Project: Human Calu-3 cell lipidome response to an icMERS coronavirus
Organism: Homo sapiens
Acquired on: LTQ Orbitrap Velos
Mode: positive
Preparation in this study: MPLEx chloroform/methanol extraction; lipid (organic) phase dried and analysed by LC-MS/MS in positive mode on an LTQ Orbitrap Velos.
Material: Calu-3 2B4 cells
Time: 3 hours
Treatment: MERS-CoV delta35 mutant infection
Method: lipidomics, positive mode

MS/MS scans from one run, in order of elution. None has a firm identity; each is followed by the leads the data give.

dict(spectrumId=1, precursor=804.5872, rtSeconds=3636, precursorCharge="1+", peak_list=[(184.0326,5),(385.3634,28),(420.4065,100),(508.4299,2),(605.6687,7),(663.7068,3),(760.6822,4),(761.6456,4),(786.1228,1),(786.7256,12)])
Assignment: Ion formula C47H83NO7P+; adduct and structure open. A better scan would help confirm this. Much of the strong signal is not assigned to this ion.

dict(spectrumId=2, precursor=663.4513, rtSeconds=3641, precursorCharge="1+", peak_list=[(439.2025,14,"C26H32O4P+"),(495.2650,100,"C30H40O4P+"),(551.3279,71,"C34H48O4P+"),(607.3901,21,"C38H56O4P+ (C4H8 lost)"),(663.4521,2,"C42H64O4P+ precursor")])
Assignment: [M+H]+ of C42H63O4P; probably Tris(2,4-di-tert-butylphenyl)phosphate, CC(C)(C)c1ccc(OP(=O)(Oc2ccc(C(C)(C)C)cc2C(C)(C)C)Oc2ccc(C(C)(C)C)cc2C(C)(C)C)c(C(C)(C)C)c1 or a near isomer. Class: Organic phosphoric acids and derivatives. Confidence 0.75.
Candidates for C42H63O4P [M+H]+, with the chance of each: Tris(2,4-di-tert-butylphenyl)phosphate, CC(C)(C)c1ccc(OP(=O)(Oc2ccc(C(C)(C)C)cc2C(C)(C)C)Oc2ccc(C(C)(C)C)cc2C(C)(C)C)c(C(C)(C)C)c1 (40%); tris(3,5-ditert-butylphenyl) phosphate, CC(C)(C)c1cc(OP(=O)(Oc2cc(C(C)(C)C)cc(C(C)(C)C)c2)Oc2cc(C(C)(C)C)cc(C(C)(C)C)c2)cc(C(C)(C)C)c1 (4%); other (56%)

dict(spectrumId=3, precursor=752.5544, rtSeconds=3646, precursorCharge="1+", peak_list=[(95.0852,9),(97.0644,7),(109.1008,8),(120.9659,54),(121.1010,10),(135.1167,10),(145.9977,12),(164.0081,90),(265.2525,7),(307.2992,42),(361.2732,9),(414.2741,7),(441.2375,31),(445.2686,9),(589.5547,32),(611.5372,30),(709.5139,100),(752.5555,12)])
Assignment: Mass differences fit C2H8NO4P to 611.5372. By mass alone: 135.1167 C10H15+, 121.1010 C9H13+, 109.1008 C8H13+, 97.0644 C6H9O+, 95.0852 C7H11+.

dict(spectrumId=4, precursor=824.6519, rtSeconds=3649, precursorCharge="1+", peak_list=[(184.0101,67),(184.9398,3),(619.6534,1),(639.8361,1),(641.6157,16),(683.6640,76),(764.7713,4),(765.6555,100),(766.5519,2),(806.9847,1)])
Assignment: Best ion formula, uncertain: C48H91NO7P+. A better scan would help confirm this.

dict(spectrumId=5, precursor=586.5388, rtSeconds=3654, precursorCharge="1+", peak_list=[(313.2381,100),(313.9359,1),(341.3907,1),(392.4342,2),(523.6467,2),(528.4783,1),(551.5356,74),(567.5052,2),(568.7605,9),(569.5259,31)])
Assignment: Ion formula C35H72NO5+; adduct and structure open. A better scan would help confirm this. Much of the strong signal is not assigned to this ion.

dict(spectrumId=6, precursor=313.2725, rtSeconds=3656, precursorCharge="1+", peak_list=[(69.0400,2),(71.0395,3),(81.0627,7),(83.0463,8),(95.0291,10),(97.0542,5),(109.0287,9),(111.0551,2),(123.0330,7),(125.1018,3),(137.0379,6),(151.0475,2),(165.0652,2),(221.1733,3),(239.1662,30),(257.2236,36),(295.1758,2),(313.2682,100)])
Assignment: By mass alone: 111.0551 C5H7N2O+, 109.0287 C6H5O2+.

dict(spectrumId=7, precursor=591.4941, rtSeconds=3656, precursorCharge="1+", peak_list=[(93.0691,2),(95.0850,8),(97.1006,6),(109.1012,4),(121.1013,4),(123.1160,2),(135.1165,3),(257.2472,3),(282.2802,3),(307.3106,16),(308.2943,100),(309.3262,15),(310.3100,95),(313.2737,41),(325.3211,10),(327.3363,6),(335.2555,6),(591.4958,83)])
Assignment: Best ion formula, uncertain: C35H68NaO5+. Much of the strong signal is not assigned to this ion.

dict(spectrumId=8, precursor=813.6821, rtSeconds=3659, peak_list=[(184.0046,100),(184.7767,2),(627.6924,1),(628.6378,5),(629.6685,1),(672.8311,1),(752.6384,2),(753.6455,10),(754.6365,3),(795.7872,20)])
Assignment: Best ion formula, uncertain: C47H94N2O6P+. A better scan would help confirm this.

dict(spectrumId=9, precursor=794.6025, rtSeconds=3660, precursorCharge="1+", peak_list=[(95.0852,6,"C7H11+"),(97.0644,3),(97.1008,4),(109.1009,4),(121.1010,5,"C9H13+"),(135.1167,5,"C10H15+"),(146.9816,91,"C2H5NaO4P+"),(184.0730,62),(264.2683,7,"C18H34N+"),(265.2707,5),(279.2675,7,"C19H35O+"),(307.2990,25,"C21H39O+"),(363.2892,3),(389.3045,6,"C25H41O3+"),(589.5543,24),(611.5369,22),(735.5283,100,"C41H77NaO7P+ (C3H9N lost)"),(794.6042,13,"C44H86NNaO7P+ precursor")])
Assignment: Tentatively the lipid PC O-36:2 (C44H86NO7P, [M+Na]+). Confidence 0.66.

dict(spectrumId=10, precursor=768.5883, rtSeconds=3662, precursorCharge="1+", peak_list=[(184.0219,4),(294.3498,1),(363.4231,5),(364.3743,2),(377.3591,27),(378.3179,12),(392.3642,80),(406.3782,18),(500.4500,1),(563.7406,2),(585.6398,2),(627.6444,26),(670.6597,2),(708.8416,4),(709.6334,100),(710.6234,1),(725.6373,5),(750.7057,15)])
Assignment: Best ion formula, uncertain: C44H83NO7P+. Much of the strong signal is not assigned to this ion.

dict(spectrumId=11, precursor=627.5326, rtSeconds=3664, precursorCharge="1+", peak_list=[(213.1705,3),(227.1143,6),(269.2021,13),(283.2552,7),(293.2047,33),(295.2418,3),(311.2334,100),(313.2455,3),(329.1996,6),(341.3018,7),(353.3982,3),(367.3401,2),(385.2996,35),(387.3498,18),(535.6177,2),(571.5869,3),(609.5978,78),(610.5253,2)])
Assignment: Ion formula C41H71O4+; adduct and structure open. A better scan would help confirm this. Much of the strong signal is not assigned to this ion.

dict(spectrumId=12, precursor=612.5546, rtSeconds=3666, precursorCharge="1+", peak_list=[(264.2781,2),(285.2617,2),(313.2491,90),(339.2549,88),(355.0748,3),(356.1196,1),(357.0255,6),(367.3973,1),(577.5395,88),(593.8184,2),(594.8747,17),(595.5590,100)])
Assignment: Ion formula C37H74NO5+; adduct and structure open. A better scan would help confirm this. Much of the strong signal is not assigned to this ion.

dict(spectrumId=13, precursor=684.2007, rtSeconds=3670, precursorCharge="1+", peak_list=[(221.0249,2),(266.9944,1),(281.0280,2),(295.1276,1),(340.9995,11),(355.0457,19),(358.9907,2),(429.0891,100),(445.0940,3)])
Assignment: Reads as siloxane background ion. A better scan would help confirm this. Confidence 0.93.

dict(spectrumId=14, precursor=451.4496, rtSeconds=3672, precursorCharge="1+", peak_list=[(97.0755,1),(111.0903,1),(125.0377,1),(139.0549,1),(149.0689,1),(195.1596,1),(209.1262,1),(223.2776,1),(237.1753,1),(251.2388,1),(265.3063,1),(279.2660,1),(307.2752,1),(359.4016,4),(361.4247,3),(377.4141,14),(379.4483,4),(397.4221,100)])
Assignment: Best ion formula, uncertain: C30H59O2+. This ion alone may not settle the call.

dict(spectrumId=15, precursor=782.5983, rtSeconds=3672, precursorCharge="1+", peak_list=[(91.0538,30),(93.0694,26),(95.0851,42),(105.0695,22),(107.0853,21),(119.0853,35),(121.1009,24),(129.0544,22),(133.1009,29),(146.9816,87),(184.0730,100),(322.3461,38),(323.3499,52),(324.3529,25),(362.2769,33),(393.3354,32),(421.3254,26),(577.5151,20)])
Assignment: By mass alone: 133.1009 C10H13+, 129.0544 C6H9O3+, 121.1009 C9H13+, 119.0853 C9H11+, 107.0853 C8H11+, 105.0695 C8H9+, 95.0851 C7H11+, 93.0694 C7H9+, 91.0538 C7H7+. Often a marker: 91.0538 (benzyl or tropylium); isomers are possible.

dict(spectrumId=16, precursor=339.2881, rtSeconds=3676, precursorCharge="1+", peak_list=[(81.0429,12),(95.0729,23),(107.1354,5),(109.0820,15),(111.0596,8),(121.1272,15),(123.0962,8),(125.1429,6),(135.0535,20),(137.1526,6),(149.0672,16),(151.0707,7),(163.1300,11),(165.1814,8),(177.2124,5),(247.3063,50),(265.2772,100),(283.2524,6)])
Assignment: Ion formula C21H39O3+; adduct and structure open. A better scan would help confirm this.

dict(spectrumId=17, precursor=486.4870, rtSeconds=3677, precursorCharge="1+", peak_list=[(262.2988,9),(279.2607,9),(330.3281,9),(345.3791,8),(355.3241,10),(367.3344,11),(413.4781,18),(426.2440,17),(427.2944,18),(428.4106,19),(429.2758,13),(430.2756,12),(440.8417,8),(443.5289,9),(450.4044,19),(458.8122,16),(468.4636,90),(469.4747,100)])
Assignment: Best ion formula, uncertain: C30H64NO3+.

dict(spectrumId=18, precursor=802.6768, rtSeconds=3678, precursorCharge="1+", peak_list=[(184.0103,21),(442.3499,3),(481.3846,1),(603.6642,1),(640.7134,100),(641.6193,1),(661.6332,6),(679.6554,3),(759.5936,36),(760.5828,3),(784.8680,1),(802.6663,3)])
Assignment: Ion formula C46H92NO9+; adduct and structure open. A better scan would help confirm this.

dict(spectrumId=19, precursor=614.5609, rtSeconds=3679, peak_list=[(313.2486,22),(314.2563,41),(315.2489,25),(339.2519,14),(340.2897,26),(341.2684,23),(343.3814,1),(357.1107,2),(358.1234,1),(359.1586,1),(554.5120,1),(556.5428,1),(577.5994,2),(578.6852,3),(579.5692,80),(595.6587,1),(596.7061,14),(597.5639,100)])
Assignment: Best ion formula, uncertain: C37H74NO5+. The selected precursor is its M+2 isotope peak.

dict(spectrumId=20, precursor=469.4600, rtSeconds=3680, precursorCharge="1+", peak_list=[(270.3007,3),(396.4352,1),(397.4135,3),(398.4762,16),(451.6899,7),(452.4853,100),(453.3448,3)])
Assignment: Best ion formula, uncertain: C30H61O3+. A better scan would help confirm this. Much of the strong signal is not assigned to this ion.

dict(spectrumId=21, precursor=796.6177, rtSeconds=3681, peak_list=[(95.0852,2),(97.1009,2),(120.9660,1),(124.9996,3),(146.9816,50,"C2H5NaO4P+"),(164.0081,2),(184.0731,100),(185.0766,2),(264.2684,3),(307.2993,2),(308.3024,2),(591.5702,23,"C39H75O3+"),(613.5529,13),(633.5809,2),(655.5647,2),(736.5335,3),(737.5443,34,"C41H79NaO7P+ (C3H9N lost)"),(796.6190,2,"C44H88NNaO7P+ precursor")])
Assignment: Best ion formula, uncertain: C44H88NNaO7P+. Class: Glycerophospholipids. Confidence 0.80.

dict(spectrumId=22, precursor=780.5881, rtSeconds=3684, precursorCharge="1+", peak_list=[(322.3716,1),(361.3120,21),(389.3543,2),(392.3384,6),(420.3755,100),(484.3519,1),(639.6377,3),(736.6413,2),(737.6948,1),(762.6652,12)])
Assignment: Ion formula C45H83NO7P+; adduct and structure open. Class: Glycerophospholipids. A better scan would help confirm this. Confidence 0.98.

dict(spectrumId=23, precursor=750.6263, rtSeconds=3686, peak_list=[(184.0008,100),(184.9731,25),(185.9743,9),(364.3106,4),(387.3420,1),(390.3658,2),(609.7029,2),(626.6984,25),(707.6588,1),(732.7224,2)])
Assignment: Best ion formula, uncertain: C42H87NO7P+. The selected precursor is its M+2 isotope peak. Confidence 0.50.

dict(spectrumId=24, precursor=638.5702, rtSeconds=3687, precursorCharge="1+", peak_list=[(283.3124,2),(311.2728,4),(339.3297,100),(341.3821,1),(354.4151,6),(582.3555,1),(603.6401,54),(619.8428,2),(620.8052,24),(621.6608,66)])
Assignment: Ion formula C39H76NO5+; adduct and structure open. A better scan would help confirm this. Much of the strong signal is not assigned to this ion.

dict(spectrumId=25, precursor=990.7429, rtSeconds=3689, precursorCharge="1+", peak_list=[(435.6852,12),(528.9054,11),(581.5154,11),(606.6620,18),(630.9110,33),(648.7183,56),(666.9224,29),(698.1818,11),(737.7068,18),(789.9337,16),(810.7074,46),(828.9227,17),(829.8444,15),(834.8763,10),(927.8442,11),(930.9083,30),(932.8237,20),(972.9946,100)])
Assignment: Best ion formula, uncertain: C54H104NO14+. This ion alone may not settle the call.
